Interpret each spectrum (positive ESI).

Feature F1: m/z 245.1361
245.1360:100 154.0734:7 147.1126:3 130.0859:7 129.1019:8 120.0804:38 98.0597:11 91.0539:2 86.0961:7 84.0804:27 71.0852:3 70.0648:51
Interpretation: Losses from the precursor: C3H9NO2 to 154.0734. Low-mass fragments fit 129.1019 C6H13N2O+, 120.0804 C8H10N+, 98.0597 C5H8NO+, 86.0961 C5H12N+, 84.0804 C5H10N+, 71.0852 C5H11+, 70.0648 C4H8N+. Commonly read as 120.0804 (phenylalanine immonium), 84.0804 (lysine or pipecolate immonium), 70.0648 (proline immonium), though other structures fit. Tentative formulas, best first: C8H17N6O3+ 0.13. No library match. RT 3.1 min.

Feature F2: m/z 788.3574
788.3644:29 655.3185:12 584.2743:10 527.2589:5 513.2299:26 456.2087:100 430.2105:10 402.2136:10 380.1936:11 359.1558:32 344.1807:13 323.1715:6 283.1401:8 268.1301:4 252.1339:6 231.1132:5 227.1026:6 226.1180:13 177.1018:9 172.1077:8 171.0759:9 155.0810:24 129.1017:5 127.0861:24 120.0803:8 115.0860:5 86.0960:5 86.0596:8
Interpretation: Tentative composition C35H50N9O12+. This ion alone may not settle the call. RT 3.2 min.
Peak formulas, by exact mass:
- 788.3644: C35H50N9O12+ (precursor)
- 527.2589: C25H39N2O10+
- 513.2299: C21H33N6O9+
- 359.1558: C14H23N4O7+
- 344.1807: C15H26N3O6+
- 283.1401: C12H19N4O4+
- 268.1301: C13H14N7+
- 252.1339: C12H18N3O3+
- 231.1132: C13H15N2O2+
- 227.1026: C10H15N2O4+
- 226.1180: C10H16N3O3+
- 177.1018: C10H13N2O+
- 172.1077: C7H14N3O2+
- 171.0759: C7H11N2O3+
- 155.0810: C7H11N2O2+
- 129.1017: C6H13N2O+
- 127.0861: C6H11N2O+
- 120.0803: C8H10N+
- 115.0860: C5H11N2O+
- 86.0960: C5H12N+
- 86.0596: C4H8NO+

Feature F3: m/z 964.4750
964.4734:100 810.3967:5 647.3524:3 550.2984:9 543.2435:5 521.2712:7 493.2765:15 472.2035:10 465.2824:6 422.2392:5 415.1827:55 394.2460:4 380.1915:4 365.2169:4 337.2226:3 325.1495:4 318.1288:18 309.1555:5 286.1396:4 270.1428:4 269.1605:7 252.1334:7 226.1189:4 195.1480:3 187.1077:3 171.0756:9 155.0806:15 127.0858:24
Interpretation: Tentative composition C42H66N11O15+. This ion alone may not settle the call. RT 3.2 min.
Peak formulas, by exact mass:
- 964.4734: C42H66N11O15+ (precursor)
- 394.2460: C20H28N9+
- 365.2169: C17H33O8+
- 318.1288: C12H20N3O7+
- 309.1555: C14H21N4O4+
- 286.1396: C12H20N3O5+
- 269.1605: C12H21N4O3+
- 252.1334: C12H18N3O3+
- 226.1189: C10H16N3O3+
- 187.1077: C8H15N2O3+
- 171.0756: C7H11N2O3+
- 155.0806: C7H11N2O2+
- 127.0858: C6H11N2O+

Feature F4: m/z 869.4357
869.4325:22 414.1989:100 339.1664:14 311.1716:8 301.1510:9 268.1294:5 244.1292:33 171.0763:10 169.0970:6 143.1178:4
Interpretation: Low-mass fragments fit 171.0763 C7H11N2O3+, 169.0970 C8H13N2O2+. No formula scored well. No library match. RT 3.1 min.

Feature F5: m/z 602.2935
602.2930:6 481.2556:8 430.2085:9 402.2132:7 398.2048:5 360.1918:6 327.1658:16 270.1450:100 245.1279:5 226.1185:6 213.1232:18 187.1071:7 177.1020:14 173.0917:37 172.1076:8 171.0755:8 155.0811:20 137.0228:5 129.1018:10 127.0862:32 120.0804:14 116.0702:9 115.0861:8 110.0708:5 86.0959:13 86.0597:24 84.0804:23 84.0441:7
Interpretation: Tentative composition C28H40N7O8+. This ion alone may not settle the call. RT 3.1 min.
Peak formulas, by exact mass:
- 602.2930: C28H40N7O8+ (precursor)
- 481.2556: C25H33N6O4+ (loss of C3H7NO4)
- 430.2085: C21H28N5O5+ (loss of C7H12N2O3)
- 327.1658: C14H23N4O5+
- 245.1279: C14H17N2O2+
- 226.1185: C10H16N3O3+
- 213.1232: C10H17N2O3+
- 187.1071: C8H15N2O3+
- 177.1020: C10H13N2O+
- 173.0917: C7H13N2O3+
- 172.1076: C7H14N3O2+
- 171.0755: C7H11N2O3+
- 155.0811: C7H11N2O2+
- 137.0228: C7H5O3+
- 129.1018: C6H13N2O+
- 127.0862: C6H11N2O+
- 120.0804: C8H10N+
- 116.0702: C5H10NO2+
- 115.0861: C5H11N2O+
- 110.0708: C5H8N3+
- 86.0959: C5H12N+
- 86.0597: C4H8NO+
- 84.0804: C5H10N+
- 84.0441: C4H6NO+

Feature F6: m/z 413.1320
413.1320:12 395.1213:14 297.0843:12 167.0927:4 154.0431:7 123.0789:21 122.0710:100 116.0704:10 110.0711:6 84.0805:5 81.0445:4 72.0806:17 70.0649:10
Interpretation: Tentative composition C19H22N2NaO7+. This ion alone may not settle the call. RT 3.1 min.
Peak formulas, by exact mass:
- 413.1320: C19H22N2NaO7+ (precursor)
- 395.1213: C19H20N2NaO6+ (loss of H2O)
- 297.0843: C14H14N2NaO4+ (loss of C5H8O3)
- 123.0789: C6H12NaO+
- 116.0704: C5H10NO2+
- 84.0805: C5H10N+
- 81.0445: C4H5N2+
- 72.0806: C4H10N+
- 70.0649: C4H8N+

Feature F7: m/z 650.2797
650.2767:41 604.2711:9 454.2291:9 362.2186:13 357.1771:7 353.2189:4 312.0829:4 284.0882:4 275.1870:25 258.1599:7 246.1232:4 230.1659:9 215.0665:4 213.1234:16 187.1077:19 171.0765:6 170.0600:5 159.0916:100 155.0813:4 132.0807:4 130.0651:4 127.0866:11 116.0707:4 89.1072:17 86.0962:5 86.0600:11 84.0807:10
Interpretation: Low-mass fragments fit 171.0765 C7H11N2O3+, 159.0916 C10H11N2+, 127.0866 C6H11N2O+, 89.1072 C4H13N2+, 86.0600 C4H8NO+, 84.0807 C5H10N+. Commonly read as 159.0916 (tryptophan immonium), though other structures fit. No formula scored well. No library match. RT 3.1 min.

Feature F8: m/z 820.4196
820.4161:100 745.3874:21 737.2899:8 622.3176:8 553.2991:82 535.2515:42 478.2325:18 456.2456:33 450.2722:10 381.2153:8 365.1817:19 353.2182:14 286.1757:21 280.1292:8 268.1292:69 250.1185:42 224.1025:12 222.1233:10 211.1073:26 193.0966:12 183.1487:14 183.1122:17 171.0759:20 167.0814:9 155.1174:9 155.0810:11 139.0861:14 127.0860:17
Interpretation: Losses from the precursor: C2H5NO2 to 745.3874. Low-mass fragments fit 171.0759 C7H11N2O3+, 167.0814 C8H11N2O2+, 155.1174 C8H15N2O+, 155.0810 C7H11N2O2+, 139.0861 C7H11N2O+. No formula scored well. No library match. RT 3.1 min.

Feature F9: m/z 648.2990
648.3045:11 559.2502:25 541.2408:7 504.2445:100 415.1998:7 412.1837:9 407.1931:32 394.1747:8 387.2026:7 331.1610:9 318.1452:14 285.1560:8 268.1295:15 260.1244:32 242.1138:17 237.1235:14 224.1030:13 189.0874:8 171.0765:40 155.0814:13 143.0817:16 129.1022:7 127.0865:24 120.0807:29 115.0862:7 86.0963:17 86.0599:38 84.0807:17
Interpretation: Low-mass fragments fit 171.0765 C7H11N2O3+, 155.0814 C7H11N2O2+, 143.0817 C6H11N2O2+, 129.1022 C6H13N2O+, 127.0865 C6H11N2O+, 120.0807 C8H10N+, 115.0862 C5H11N2O+, 86.0963 C5H12N+, 86.0599 C4H8NO+, 84.0807 C5H10N+. Commonly read as 120.0807 (phenylalanine immonium), 86.0963 (leucine or isoleucine immonium), 84.0807 (lysine or pipecolate immonium), though other structures fit. No formula scored well. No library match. RT 3.1 min.

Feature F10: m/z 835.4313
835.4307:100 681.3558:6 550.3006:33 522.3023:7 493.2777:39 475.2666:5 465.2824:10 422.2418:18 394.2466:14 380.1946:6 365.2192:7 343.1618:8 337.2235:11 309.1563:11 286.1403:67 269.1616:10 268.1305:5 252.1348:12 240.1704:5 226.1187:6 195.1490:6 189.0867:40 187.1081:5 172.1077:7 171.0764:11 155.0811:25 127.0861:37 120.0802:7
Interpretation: Low-mass fragments fit 172.1077 C7H14N3O2+, 171.0764 C7H11N2O3+, 155.0811 C7H11N2O2+, 127.0861 C6H11N2O+, 120.0802 C8H10N+. No formula scored well. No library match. RT 3.1 min.

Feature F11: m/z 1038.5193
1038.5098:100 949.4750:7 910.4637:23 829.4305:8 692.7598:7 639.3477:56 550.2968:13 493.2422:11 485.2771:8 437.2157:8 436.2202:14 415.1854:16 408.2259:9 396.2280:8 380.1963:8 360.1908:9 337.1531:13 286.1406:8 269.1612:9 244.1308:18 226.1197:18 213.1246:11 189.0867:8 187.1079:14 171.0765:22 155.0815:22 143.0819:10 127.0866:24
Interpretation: Low-mass fragments fit 171.0765 C7H11N2O3+, 155.0815 C7H11N2O2+, 127.0866 C6H11N2O+. No formula scored well. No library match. RT 3.1 min.

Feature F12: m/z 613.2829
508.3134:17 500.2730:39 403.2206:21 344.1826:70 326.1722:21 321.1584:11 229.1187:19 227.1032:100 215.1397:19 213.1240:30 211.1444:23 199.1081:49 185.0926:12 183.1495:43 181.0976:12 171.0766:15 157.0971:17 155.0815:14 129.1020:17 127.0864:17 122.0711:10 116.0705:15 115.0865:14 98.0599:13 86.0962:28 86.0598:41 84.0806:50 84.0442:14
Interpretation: Ion C26H41N6O11+, likely [M+H]+ of C26H40N6O11; structure open. Likely class: Polypeptides. This scan alone may not settle the call. RT 3.1 min.
Chance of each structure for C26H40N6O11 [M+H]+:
- CC(NC(=O)C1CCC(=O)N1)C(=O)NC(CO)C(=O)N1CCCC1C(=O)NC(CCC(=O)O)C(=O)NC(C(=O)O)C(C)C (in silico): 11%
- not listed: 89%
Peak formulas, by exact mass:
- 344.1826: C17H28O7+•
- 326.1722: C17H26O6+•
- 321.1584: C18H19N5O+•
- 215.1397: C10H19N2O3+
- 213.1240: C10H17N2O3+
- 211.1444: C11H19N2O2+
- 199.1081: C9H15N2O3+
- 185.0926: C8H13N2O3+
- 183.1495: C10H19N2O+
- 181.0976: C9H13N2O2+
- 171.0766: C7H11N2O3+
- 157.0971: C7H13N2O2+
- 155.0815: C7H11N2O2+
- 129.1020: C6H13N2O+
- 127.0864: C6H11N2O+
- 122.0711: C6H8N3+
- 116.0705: C5H10NO2+
- 115.0865: C5H11N2O+
- 98.0599: C5H8NO+
- 86.0962: C5H12N+
- 86.0598: C4H8NO+
- 84.0806: C5H10N+
- 84.0442: C4H6NO+

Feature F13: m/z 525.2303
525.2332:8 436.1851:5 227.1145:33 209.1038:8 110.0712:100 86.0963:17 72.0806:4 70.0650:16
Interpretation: Tentative composition C25H34N4NaO7+. This ion alone may not settle the call. RT 3.1 min.
Peak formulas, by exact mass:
- 525.2332: C25H34N4NaO7+ (precursor)
- 110.0712: C5H8N3+
- 86.0963: C5H12N+
- 72.0806: C4H10N+
- 70.0650: C4H8N+

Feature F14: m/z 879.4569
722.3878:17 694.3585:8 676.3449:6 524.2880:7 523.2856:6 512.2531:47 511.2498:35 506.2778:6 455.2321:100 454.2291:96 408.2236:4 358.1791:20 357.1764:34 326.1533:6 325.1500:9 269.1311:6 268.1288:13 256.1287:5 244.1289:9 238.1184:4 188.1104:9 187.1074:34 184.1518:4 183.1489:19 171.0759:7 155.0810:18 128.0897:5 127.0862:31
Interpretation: Low-mass fragments fit 171.0759 C7H11N2O3+, 155.0810 C7H11N2O2+, 127.0862 C6H11N2O+. No formula scored well. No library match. RT 3.1 min.

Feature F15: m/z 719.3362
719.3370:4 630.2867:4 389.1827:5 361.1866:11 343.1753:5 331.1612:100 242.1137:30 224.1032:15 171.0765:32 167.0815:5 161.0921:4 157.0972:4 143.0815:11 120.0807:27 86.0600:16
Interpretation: Tentative composition C32H47N8O11+. This ion alone may not settle the call. RT 3.1 min.
Peak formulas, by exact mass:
- 719.3370: C32H47N8O11+ (precursor)
- 630.2867: C29H40N7O9+ (loss of C3H7NO2)
- 361.1866: C18H25N4O4+
- 331.1612: C13H23N4O6+
- 224.1032: C10H14N3O3+
- 171.0765: C7H11N2O3+
- 167.0815: C8H11N2O2+
- 161.0921: C6H13N2O3+
- 157.0972: C7H13N2O2+
- 143.0815: C6H11N2O2+
- 120.0807: C8H10N+
- 86.0600: C4H8NO+

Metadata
Species: Burkholderia
Instrument: Orbitrap ID-X
This injection: medium: M9; extract: XAD resin; method: Orbitrap ID-X LC-MS/MS
Dataset: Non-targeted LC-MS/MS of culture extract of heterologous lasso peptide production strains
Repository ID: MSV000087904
